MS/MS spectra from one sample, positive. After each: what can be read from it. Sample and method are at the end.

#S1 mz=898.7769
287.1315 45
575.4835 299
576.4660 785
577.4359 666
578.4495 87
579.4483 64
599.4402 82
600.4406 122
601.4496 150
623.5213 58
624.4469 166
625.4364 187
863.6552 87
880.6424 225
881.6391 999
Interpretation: Ion formula probably C57H102NO6+. The selected precursor is its M+2 isotope peak. Retention 1617 s.

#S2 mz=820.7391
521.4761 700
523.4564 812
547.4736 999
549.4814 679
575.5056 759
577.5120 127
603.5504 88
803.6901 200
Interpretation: Ion formula C51H98NO6+; adduct and structure open. A better scan would help confirm this. Retention 1619 s.

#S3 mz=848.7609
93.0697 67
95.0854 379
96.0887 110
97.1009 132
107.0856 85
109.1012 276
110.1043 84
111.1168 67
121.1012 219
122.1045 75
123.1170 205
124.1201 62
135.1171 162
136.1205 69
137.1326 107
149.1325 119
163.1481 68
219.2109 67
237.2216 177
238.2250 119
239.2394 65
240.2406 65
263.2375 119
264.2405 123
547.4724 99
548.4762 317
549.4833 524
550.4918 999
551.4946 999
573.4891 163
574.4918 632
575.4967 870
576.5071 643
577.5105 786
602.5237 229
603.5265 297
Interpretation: Ion formula C53H100NO6+; adduct and structure open. The selected precursor is its M+2 isotope peak. Retention 1619 s.

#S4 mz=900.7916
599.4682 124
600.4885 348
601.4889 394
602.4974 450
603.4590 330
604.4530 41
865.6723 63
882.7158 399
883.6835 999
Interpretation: Ion formula C57H104NO6+; adduct and structure open. The selected precursor is its M+2 isotope peak. Retention 1624 s.

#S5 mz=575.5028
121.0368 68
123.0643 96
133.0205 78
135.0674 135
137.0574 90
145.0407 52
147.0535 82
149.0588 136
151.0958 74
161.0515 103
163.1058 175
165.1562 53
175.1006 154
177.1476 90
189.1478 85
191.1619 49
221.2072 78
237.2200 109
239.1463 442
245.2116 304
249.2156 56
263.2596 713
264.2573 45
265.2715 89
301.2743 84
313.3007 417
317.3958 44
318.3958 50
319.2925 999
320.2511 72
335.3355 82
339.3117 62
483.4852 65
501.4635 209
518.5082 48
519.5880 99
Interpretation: Ion formula C37H67O4+; adduct and structure open. A better scan would help confirm this. Much of the strong signal is not assigned to this ion. Retention 1624 s.

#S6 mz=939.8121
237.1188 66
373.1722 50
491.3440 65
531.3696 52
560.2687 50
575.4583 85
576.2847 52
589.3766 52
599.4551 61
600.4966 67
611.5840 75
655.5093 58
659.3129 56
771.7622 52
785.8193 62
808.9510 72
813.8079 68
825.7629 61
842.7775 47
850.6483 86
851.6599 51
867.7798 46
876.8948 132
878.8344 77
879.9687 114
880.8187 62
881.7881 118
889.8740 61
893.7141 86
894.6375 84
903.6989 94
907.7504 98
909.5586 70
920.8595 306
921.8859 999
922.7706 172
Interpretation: Ion formula probably C59H107N2O6+. This ion alone may not settle the call. Retention 1625 s.

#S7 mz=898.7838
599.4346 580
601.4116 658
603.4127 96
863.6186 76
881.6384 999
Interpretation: Ion formula probably C57H104NO6+. A better scan would help confirm this. Much of the strong signal is not assigned to this ion. Retention 1626 s.

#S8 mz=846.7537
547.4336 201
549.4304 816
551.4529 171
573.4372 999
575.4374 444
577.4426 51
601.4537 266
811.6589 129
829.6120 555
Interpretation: Ion formula probably C53H100NO6+. Much of the strong signal is not assigned to this ion. Retention 1626 s.

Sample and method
Species: Homo sapiens
MS platform: LTQ Velos ETD
Clinical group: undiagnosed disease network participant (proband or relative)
Method: LC-MS/MS lipidomics positive mode
Material: blood plasma
Dataset: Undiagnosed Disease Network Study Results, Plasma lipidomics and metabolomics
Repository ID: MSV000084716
